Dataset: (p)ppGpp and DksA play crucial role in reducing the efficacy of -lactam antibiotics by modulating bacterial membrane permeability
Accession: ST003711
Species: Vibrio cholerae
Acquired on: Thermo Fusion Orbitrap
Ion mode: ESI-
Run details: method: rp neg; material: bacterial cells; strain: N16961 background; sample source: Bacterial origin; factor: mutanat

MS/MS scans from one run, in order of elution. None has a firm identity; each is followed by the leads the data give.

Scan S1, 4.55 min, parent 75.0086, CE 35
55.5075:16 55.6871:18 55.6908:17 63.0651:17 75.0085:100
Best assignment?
Ion formula C2H3O3-; adduct and structure open. This scan alone may not settle the call.

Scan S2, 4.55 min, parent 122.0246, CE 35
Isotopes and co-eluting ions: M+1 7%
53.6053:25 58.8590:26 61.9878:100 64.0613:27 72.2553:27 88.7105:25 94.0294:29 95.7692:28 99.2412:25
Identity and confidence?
Tentative composition C6H4NO2-. This scan alone may not settle the call. Some main peaks are unassigned, so the spectrum may be mixed.

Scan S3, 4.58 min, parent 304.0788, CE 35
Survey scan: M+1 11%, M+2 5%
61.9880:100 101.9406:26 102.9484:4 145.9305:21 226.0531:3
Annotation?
Formula candidates: C10H14N3O8- (27% of fragment height).

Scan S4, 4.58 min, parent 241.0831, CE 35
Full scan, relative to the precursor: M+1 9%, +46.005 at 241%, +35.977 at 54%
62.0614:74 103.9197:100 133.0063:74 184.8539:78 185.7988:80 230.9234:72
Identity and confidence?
Ion formula C10H13N2O5-; adduct and structure open. Another ion of the same compound would help confirm this. Some main peaks are unassigned, so the spectrum may be mixed.

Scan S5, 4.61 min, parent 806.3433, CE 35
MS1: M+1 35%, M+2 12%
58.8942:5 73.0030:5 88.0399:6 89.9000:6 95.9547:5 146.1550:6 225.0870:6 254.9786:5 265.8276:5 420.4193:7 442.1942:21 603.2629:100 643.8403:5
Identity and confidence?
[M-H]- of C32H53N7O17; a weak lead is CC(=O)NC1C(O)OC(CO)C(O)C1OC(C)C(=O)NC(C)C(=O)NC(CCC(=O)NC(CCCC(N)C(=O)O)C(=O)NC(C)C(=O)NC(C)C(=O)O)C(=O)O or something close to it.
Ranked candidates for C32H53N7O17 [M-H]-: CC(=O)NC1C(O)OC(CO)C(O)C1OC(C)C(=O)NC(C)C(=O)NC(CCC(=O)NC(CCCC(N)C(=O)O)C(=O)NC(C)C(=O)NC(C)C(=O)O)C(=O)O: 0.50; something else: 0.50
Fragment ions: 88.0399 C3H6NO2-; 146.1550 C8H20NO-; 225.0870 C10H13N2O4-; 442.1942 C18H28N5O8-; 603.2629 C24H39N6O12-

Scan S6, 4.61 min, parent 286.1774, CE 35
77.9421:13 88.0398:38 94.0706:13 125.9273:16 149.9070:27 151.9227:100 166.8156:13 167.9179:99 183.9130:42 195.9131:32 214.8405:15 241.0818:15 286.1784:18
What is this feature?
Reads as inorganic or metal-containing ion. The spectrum may be mixed.

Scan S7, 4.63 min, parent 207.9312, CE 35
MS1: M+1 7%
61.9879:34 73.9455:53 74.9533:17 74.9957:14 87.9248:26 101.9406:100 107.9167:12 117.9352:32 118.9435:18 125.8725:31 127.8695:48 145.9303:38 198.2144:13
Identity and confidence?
Reads as inorganic or metal-containing ion.

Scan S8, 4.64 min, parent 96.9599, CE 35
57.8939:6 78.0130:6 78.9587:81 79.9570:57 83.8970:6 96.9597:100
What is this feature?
Reads as inorganic or metal-containing ion. The spectrum may be mixed.

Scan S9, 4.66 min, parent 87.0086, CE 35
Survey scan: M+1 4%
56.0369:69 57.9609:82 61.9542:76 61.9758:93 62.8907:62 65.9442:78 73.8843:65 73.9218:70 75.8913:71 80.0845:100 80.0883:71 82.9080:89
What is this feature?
Reads as inorganic or metal-containing ion.

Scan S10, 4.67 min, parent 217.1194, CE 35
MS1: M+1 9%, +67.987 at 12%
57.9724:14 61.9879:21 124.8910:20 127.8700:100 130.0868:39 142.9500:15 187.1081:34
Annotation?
Ion formula C9H17N2O4-; adduct and structure open. Some main peaks are unassigned, so the spectrum may be mixed.

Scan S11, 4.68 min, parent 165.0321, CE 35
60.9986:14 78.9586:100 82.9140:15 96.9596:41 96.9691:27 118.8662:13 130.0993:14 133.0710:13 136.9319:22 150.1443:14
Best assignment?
Tentative composition C5H10O4P-. This spectrum alone may not be enough to confirm it. Some main peaks are unassigned, so the spectrum may be mixed. The spectrum may be mixed.

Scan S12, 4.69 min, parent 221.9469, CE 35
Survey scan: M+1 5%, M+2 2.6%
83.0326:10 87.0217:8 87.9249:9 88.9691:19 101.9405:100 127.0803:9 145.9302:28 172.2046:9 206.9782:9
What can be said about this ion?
Reads as metal adduct ion.

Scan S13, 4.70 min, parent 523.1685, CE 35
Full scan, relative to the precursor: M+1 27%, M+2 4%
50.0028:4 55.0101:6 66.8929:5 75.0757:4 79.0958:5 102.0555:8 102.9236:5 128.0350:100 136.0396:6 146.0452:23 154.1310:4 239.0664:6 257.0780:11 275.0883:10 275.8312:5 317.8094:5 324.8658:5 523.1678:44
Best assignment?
Ion C22H27N4O11-, likely [M-H]- of C22H28N4O11; structure open.
Ranked candidates for C22H28N4O11 [M-H]-: Nc1ccc(C(=O)NC(CCC(=O)NC(CCC(=O)NC(CCC(=O)O)C(=O)O)C(=O)O)C(=O)O)cc1: 0.49; Nc1ccc(C(=O)NC(CCC(=O)O)C(=O)NC(CCC(=O)O)C(=O)NC(CCC(=O)O)C(=O)O)cc1: 0.03; something else: 0.48
Fragment ions: 50.0028 C3N-; 102.0555 C4H8NO2-; 128.0350 C5H6NO3-; 136.0396 C7H6NO2-; 146.0452 C5H8NO4-; 239.0664 C10H11N2O5-; 257.0780 C10H13N2O6-; 275.0883 C10H15N2O7-; 523.1678 C22H27N4O11- (precursor)

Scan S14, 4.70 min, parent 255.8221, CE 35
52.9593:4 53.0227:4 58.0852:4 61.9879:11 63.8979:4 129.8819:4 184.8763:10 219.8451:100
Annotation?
Reads as inorganic or metal-containing ion. This scan alone may not settle the call.

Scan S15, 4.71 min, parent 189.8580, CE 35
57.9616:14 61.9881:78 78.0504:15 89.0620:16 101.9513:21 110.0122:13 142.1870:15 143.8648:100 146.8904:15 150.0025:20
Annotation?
Reads as inorganic or metal-containing ion.
